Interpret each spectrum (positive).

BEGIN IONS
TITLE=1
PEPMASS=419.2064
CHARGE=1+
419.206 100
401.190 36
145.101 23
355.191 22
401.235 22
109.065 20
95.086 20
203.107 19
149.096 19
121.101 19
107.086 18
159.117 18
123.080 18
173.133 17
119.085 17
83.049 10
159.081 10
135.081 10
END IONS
Ion formula C23H31O7+; adduct and structure open. Confidence 0.94. Retention time: 467 s.
Peak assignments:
  83.049 C5H7O+
  95.086 C7H11+
  107.086 C8H11+
  109.065 C7H9O+
  119.085 C9H11+
  121.101 C9H13+
  123.080 C8H11O+
  135.081 C9H11O+
  145.101 C11H13+
  149.096 C10H13O+
  159.081 C11H11O+
  159.117 C12H15+
  173.133 C13H17+
  203.107 C13H15O2+
  355.191 C22H27O4+ (loss of CH2O2 + H2O)
  419.206 C23H31O7+ precursor

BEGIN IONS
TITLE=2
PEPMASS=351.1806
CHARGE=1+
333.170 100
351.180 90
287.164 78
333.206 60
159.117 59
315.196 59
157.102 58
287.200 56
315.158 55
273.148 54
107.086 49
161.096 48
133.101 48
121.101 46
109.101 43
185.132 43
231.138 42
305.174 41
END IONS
C19H27O6+; most likely C19H26O6 as [M+H]+. No structure assigned. Confidence 0.83. Retention time: 467 s.
Peak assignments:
  107.086 C8H11+
  109.101 C8H13+
  121.101 C9H13+
  133.101 C10H13+
  157.102 C12H13+
  159.117 C12H15+
  161.096 C11H13O+
  185.132 C14H17+
  231.138 C15H19O2+
  273.148 C17H21O3+ (loss of C2H6O3)
  287.164 C18H23O3+ (loss of CH2O2 + H2O)
  305.174 C18H25O4+ (loss of CH2O2)
  315.158 C19H23O4+ (loss of 2 H2O)
  333.170 C19H25O5+ (loss of H2O)
  351.180 C19H27O6+ precursor

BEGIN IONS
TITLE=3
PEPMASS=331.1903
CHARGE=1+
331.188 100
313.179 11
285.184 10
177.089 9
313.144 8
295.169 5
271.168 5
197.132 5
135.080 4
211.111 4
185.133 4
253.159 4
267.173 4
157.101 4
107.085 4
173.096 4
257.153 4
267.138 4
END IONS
Mass differences fit H2O to 313.179, 2 H2O to 295.169, CH2O2 to 285.184, C2H4O2 to 271.168. By mass alone: 157.101 C12H13+, 135.080 C9H11O+, 107.085 C8H11+. No formula scored well. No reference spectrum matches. Retention time: 473 s.

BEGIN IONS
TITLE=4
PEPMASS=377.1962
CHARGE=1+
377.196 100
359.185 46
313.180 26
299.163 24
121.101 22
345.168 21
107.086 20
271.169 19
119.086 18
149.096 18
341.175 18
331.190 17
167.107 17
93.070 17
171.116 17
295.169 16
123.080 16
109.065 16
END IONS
C21H29O6+; most likely C21H28O6 as [M+H]+. No structure assigned. Class: Prenol lipids. Confidence 0.89. Retention time: 476 s.
Peak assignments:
  93.070 C7H9+
  107.086 C8H11+
  109.065 C7H9O+
  119.086 C9H11+
  121.101 C9H13+
  123.080 C8H11O+
  149.096 C10H13O+
  167.107 C10H15O2+
  171.116 C13H15+
  271.169 C18H23O2+
  295.169 C20H23O2+ (loss of CH6O4)
  313.180 C20H25O3+ (loss of CH2O2 + H2O)
  331.190 C20H27O4+ (loss of CH2O2)
  341.175 C21H25O4+ (loss of 2 H2O)
  345.168 C20H25O5+ (loss of CH4O)
  359.185 C21H27O5+ (loss of H2O)
  377.196 C21H29O6+ precursor

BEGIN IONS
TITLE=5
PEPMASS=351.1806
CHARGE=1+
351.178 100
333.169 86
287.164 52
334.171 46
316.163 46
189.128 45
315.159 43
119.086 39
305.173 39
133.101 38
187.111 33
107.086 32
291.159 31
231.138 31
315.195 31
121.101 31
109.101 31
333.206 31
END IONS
Mass differences fit H2O to 333.169, 2 H2O to 315.159, CH2O2 + H2O to 287.164, C6H10O5 to 189.128. By mass alone: 133.101 C10H13+, 121.101 C9H13+, 119.086 C9H11+, 109.101 C8H13+, 107.086 C8H11+. No formula scored well. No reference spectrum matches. Retention time: 461 s.

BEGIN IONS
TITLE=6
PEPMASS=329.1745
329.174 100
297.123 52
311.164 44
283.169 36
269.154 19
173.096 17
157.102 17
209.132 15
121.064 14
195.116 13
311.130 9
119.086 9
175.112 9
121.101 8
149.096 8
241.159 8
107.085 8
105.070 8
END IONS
C20H25O4+; most likely C20H24O4 as [M+H]+. No structure assigned. Confidence 0.71. Retention time: 468 s.
Peak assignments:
  105.070 C8H9+
  107.085 C8H11+
  119.086 C9H11+
  121.064 C8H9O+
  121.101 C9H13+
  149.096 C10H13O+
  157.102 C12H13+
  173.096 C12H13O+
  175.112 C12H15O+
  195.116 C15H15+
  209.132 C16H17+
  241.159 C17H21O+ (loss of C3H4O3)
  269.154 C18H21O2+ (loss of C2H4O2)
  283.169 C19H23O2+ (loss of CH2O2)
  311.164 C20H23O3+ (loss of H2O)
  329.174 C20H25O4+ precursor
Chance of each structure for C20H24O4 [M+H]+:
  Crocetin, CC(C=CC=C(C)C(=O)O)=CC=CC=C(C)C=CC=C(C)C(=O)O, p=0.30
  Bharangin, CC(C)C1=CC2=CC=C3C(C)(C)CC(=O)OC3(C)CC2=C(O)C1=O, p=0.07
  C=C(C)C1C(=O)CCC(=C)C2C1C1(C)C=C3CC(C)C(=O)C32OO1, p=0.03
  other, p=0.60

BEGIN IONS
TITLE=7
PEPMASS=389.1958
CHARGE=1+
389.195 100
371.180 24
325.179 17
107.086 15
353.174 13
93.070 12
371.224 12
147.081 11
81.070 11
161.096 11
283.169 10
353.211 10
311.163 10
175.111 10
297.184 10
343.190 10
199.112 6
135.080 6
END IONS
C22H29O6+; most likely C22H28O6 as [M+H]+. No structure assigned. Confidence 0.84. Retention time: 468 s.
Peak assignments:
  81.070 C6H9+
  93.070 C7H9+
  107.086 C8H11+
  135.080 C9H11O+
  147.081 C10H11O+
  161.096 C11H13O+
  175.111 C12H15O+
  199.112 C14H15O+
  283.169 C19H23O2+
  297.184 C20H25O2+ (loss of C2H4O4)
  311.163 C20H23O3+ (loss of C2H6O3)
  325.179 C21H25O3+ (loss of CH2O2 + H2O)
  343.190 C21H27O4+ (loss of CH2O2)
  353.174 C22H25O4+ (loss of 2 H2O)
  389.195 C22H29O6+ precursor
Chance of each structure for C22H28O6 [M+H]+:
  Quassin, COC1=CC(C)C2CC3OC(=O)CC4C(C)=C(OC)C(=O)C(C2(C)C1=O)C34C, p=0.22
  COC1=CC(C)C2CC3OC(=O)C=C4C(C)C5OCOC5C(C43C)C2(C)C1=O, p=0.06
  CC12CCC(=O)C=C1CCC1C2C(=O)CC2(C)C1CCC21OC(=O)C(O)C1O, p=0.03
  other, p=0.69

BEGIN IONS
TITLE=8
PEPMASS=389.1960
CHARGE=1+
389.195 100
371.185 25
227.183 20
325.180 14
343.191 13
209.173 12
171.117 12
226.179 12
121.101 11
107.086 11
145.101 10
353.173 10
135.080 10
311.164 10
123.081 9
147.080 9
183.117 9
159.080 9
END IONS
[M+H]+ of C22H28O6, probably Quassin, COC1=CC(C)C2CC3OC(=O)CC4C(C)=C(OC)C(=O)C(C2(C)C1=O)C34C. Confidence 0.78. Retention time: 453 s.
Peak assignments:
  107.086 C8H11+
  121.101 C9H13+
  123.081 C8H11O+
  135.080 C9H11O+
  145.101 C11H13+
  147.080 C10H11O+
  159.080 C11H11O+
  171.117 C13H15+
  183.117 C14H15+
  311.164 C20H23O3+ (loss of C2H6O3)
  325.180 C21H25O3+ (loss of CH2O2 + H2O)
  343.191 C21H27O4+ (loss of CH2O2)
  371.185 C22H27O5+ (loss of H2O)
  389.195 C22H29O6+ precursor
Chance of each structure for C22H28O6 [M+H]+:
  Quassin, COC1=CC(C)C2CC3OC(=O)CC4C(C)=C(OC)C(=O)C(C2(C)C1=O)C34C, p=0.78
  COC1=CC(C)C2CC3OC(=O)C=C4C(C)C5OCOC5C(C43C)C2(C)C1=O, p=0.10
  COC1=CC(C)C2CC3OC(=O)CC4C(C)=C(CO)C(=O)C(C2(C)C1=O)C34C, p=0.04
  other, p=0.08

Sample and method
Source given for the study: environmental samples
Instrument: Q Exactive
Run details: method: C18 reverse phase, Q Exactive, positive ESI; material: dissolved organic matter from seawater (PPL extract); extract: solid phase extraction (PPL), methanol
Data set: Lab ETNP 2017 and 2018
MassIVE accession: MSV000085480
